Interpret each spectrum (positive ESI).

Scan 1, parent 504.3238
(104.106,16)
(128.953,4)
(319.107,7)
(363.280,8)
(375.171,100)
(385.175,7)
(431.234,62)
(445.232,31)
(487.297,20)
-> Ion formula probably C29H47NO4P+. Estimated probability 0.59. Retention time: 1000 s.
Peaks: 375.171: C21H28O4P+ (C8H19N lost); 431.234: C25H36O4P+ (C4H11N lost); 487.297: C29H44O4P+ (NH3 lost)
Chance of each structure for C29H43O4P [M+NH4]+: CC(C)(C)c1cc2c(c(C(C)(C)C)c1)OP(=O)(O)Oc1c(cc(C(C)(C)C)cc1C(C)(C)C)C2: 0.47; other: 0.53

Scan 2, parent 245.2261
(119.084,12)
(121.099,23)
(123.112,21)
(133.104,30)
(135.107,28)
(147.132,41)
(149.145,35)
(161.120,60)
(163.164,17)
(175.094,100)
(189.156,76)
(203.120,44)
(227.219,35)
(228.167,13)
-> The ion is C18H29+. This scan alone may not settle the call. Some main peaks are unassigned, so the spectrum may be mixed. Retention time: 985 s.

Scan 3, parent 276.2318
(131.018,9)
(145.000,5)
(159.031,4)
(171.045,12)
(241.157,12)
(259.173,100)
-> The ion is C18H30NO+. This scan alone may not settle the call. Some main peaks are unassigned, so the spectrum may be mixed. Retention time: 994 s.

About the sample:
Species: Homo sapiens
Mass spectrometer: LTQ Orbitrap Velos
Study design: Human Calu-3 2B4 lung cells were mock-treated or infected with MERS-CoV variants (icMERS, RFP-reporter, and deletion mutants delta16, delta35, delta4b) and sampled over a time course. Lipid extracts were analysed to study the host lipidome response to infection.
Treatment: MERS-CoV delta35 mutant infection
Method: lipidomics, positive mode
Material: Calu-3 2B4 cells
Time: 3 hours
Dataset: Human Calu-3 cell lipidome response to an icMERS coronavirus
